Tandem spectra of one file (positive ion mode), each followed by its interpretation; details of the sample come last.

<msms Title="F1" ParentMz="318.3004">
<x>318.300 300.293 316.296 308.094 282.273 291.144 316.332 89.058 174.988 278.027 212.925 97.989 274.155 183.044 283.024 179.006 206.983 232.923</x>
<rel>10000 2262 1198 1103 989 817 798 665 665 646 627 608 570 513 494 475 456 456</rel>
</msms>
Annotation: Composition C18H40NO3+; not identified further. Retention time: 379 s.

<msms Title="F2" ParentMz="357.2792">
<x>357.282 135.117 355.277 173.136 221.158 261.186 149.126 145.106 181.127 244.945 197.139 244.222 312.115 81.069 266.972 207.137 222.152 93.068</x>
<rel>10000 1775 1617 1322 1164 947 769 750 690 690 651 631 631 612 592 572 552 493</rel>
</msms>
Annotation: Ion formula probably C24H37O2+. Retention time: 382 s.

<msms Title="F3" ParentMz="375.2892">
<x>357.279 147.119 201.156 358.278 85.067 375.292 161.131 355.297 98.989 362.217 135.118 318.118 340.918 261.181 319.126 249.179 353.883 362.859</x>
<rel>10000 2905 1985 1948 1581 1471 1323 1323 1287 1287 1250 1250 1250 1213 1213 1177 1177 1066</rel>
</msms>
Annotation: Composition C24H39O3+; not identified further. Some main peaks are unassigned, so the spectrum may be mixed. Retention time: 341 s.

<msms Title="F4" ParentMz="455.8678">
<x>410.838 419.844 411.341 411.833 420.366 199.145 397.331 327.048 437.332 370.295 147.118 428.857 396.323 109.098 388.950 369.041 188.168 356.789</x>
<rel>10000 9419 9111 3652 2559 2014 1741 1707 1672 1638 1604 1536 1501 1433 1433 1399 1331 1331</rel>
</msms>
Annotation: Ion formula probably C12H6BrCl2KN5O3+. Some main peaks are unassigned, so the spectrum may be mixed. Retention time: 378 s.

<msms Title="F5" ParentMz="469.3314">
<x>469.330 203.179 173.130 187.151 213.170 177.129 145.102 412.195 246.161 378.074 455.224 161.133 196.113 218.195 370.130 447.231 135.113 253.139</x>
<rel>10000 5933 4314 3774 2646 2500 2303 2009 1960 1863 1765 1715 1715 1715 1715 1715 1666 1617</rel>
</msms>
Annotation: Ion formula probably C30H45O4+. Some main peaks are unassigned, so the spectrum may be mixed. Retention time: 358 s.

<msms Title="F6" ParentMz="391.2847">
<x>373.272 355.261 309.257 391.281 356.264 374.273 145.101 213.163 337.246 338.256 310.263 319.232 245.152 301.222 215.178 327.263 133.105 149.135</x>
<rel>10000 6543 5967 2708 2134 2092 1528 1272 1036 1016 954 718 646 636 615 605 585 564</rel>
<annotation>"C24H37O3+" "C24H35O2+" "C23H33+" "precursor" "" "" "C11H13+" "C16H21+" "" "" "" "" "" "" "" "" "" ""</annotation>
</msms>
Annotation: Composition C24H39O4+; not identified further. A better scan would help confirm this. Retention time: 355 s.
Possible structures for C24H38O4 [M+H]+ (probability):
12-Ketolithocholic acid, CC(CCC(=O)O)C1CCC2C3CCC4CC(O)CCC4(C)C3CC(=O)C12C 14%
3a,7k-chenodeoxy-cholic-acid, CC(CCC(=O)O)C1CCC2C3C(=O)CC4CC(O)CCC4(C)C3CCC12C 5%
3beta-Hydroxy-11-oxo-5beta-cholan-24-oic Acid, CC(CCC(=O)O)C1CCC2C3CCC4CC(O)CCC4(C)C3C(=O)CC12C 5%
CC(CCC(=O)O)C1CCC2C3CC(=O)C4CC(O)CCC4(C)C3CCC12C 3%
something else 73%

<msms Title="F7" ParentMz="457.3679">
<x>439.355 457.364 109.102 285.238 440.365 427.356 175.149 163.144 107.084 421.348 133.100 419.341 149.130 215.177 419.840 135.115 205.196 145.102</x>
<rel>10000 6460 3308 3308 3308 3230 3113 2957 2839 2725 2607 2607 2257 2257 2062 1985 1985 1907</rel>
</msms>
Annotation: Losses from the precursor: H2O to 439.355, CH2O to 427.356, 2 H2O to 421.348. Low-mass fragments fit 145.102 C11H13+, 109.102 C8H13+. Formula: undetermined. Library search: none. Retention time: 350 s.

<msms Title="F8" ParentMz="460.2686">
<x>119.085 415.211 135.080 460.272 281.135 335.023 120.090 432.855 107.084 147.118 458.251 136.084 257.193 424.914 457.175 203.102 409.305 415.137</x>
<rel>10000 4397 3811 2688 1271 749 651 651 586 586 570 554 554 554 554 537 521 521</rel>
<annotation>"C9H11+" "C24H31O6+" "C9H11O+" "precursor" "" "" "" "" "" "C11H15+" "" "" "" "" "" "" "" ""</annotation>
</msms>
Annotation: Ion formula probably C26H38NO6+. A better scan would help confirm this. Retention time: 367 s.

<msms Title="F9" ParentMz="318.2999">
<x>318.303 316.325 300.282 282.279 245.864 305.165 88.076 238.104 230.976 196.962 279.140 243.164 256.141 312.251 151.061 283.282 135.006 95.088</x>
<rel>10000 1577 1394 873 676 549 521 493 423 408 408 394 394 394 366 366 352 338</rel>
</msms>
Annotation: Ion formula probably C18H40NO3+. Retention time: 381 s.

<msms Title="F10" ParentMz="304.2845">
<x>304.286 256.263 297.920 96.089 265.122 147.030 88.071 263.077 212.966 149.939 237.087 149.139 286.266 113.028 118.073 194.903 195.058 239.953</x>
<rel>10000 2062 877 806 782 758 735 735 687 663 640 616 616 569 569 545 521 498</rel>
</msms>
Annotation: Ion formula probably C17H38NO3+. A better scan would help confirm this. Retention time: 356 s.

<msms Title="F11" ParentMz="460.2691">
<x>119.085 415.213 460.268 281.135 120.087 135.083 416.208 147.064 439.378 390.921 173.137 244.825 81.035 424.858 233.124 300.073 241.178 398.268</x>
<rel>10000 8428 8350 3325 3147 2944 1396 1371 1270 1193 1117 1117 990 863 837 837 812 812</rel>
<annotation>"C9H11+" "C24H31O6+" "precursor" "" "" "" "C23H30NO6+" "" "" "" "" "" "" "" "" "" "" "C25H36NO3+"</annotation>
</msms>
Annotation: Ion formula probably C26H38NO6+. A better scan would help confirm this. Retention time: 365 s.

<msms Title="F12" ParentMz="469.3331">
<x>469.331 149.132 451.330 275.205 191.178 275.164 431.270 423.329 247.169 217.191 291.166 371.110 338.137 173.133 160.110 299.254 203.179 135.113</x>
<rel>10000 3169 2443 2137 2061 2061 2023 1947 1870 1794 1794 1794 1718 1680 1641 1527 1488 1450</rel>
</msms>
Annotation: Ion formula probably C30H45O4+. Some main peaks are unassigned, so the spectrum may be mixed. Retention time: 355 s.

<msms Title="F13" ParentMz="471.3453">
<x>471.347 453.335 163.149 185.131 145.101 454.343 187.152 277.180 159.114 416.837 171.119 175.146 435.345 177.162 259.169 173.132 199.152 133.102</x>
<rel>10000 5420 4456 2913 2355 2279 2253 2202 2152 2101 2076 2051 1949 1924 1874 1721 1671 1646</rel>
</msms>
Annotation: Composition C30H47O4+; not identified further. Retention time: 349 s.

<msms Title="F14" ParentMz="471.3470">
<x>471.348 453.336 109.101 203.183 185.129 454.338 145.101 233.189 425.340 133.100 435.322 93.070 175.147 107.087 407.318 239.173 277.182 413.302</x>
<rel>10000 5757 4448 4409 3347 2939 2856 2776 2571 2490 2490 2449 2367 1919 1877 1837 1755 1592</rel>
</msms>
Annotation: Composition C30H47O4+; not identified further. Retention time: 349 s.

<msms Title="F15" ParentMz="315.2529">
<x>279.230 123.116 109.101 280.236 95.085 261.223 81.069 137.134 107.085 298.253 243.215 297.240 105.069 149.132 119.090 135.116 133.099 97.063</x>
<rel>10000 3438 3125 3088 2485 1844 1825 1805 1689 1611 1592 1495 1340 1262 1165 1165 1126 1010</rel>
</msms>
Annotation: Composition C18H35O4+; not identified further. A better scan would help confirm this. Retention time: 347 s.

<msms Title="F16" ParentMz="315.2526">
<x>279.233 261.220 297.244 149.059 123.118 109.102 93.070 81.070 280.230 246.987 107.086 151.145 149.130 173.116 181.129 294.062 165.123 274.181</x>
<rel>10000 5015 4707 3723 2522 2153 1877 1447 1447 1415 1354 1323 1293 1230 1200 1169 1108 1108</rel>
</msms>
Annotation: Composition C18H35O4+; not identified further. Retention time: 349 s.

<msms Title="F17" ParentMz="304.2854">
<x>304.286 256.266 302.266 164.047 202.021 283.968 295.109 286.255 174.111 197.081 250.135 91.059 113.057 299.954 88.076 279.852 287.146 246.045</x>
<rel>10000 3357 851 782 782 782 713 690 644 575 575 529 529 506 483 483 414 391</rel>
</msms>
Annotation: Ion formula probably C17H38NO3+. Retention time: 353 s.

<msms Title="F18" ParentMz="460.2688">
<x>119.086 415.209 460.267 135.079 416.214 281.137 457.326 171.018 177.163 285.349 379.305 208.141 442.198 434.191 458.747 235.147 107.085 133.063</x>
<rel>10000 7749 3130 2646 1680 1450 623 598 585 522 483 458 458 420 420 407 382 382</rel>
<annotation>"C9H11+" "C24H31O6+" "precursor" "" "" "C15H21O5+" "" "" "C13H21+" "" "" "" "" "" "" "C18H19+" "" ""</annotation>
</msms>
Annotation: Ion formula probably C26H38NO6+. A better scan would help confirm this. Retention time: 366 s.

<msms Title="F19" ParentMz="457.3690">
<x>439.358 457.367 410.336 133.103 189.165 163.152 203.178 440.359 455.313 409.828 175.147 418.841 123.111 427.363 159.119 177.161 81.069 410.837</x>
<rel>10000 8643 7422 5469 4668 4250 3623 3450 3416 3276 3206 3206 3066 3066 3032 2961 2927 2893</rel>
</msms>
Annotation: Composition C30H49O3+; not identified further. Some main peaks are unassigned, so the spectrum may be mixed. Retention time: 348 s.

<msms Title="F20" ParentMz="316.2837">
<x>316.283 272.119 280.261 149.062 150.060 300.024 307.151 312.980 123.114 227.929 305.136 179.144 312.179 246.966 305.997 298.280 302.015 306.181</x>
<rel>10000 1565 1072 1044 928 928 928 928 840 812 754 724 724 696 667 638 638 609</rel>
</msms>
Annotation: Composition C18H38NO3+; not identified further. A better scan would help confirm this. Retention time: 360 s.

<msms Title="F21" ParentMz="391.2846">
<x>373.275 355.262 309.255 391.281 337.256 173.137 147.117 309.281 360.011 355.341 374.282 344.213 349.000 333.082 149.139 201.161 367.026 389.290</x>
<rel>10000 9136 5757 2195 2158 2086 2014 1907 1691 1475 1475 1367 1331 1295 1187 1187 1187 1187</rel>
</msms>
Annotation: Composition C24H39O4+; not identified further. Retention time: 358 s.

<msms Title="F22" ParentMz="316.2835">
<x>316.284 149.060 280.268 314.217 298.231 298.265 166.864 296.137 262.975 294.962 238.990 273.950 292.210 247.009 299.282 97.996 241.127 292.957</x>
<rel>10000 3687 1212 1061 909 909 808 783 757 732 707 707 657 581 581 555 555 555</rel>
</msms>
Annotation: Composition C18H38NO3+; not identified further. A better scan would help confirm this. Retention time: 362 s.

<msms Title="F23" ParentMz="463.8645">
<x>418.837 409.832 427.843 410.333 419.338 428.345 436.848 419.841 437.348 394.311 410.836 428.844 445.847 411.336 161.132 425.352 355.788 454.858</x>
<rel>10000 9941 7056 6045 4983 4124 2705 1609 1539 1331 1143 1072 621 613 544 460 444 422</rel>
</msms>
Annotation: Losses from the precursor: 2 H2O to 427.843, 3 H2O to 409.832. Formula: undetermined. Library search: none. Retention time: 347 s.

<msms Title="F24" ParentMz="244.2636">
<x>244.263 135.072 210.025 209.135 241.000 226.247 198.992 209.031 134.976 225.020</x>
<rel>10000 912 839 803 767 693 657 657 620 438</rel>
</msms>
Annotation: Ion formula probably C15H34NO+. Retention time: 352 s.

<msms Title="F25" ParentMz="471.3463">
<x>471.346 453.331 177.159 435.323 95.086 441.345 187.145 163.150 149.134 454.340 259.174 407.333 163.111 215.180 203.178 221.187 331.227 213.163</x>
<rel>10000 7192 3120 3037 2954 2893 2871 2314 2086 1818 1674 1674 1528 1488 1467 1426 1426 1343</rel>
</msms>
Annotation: Composition C30H47O4+; not identified further. Retention time: 348 s.

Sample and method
Sample origin: Mus musculus
Acquired on: maXis
Material: feces
Study: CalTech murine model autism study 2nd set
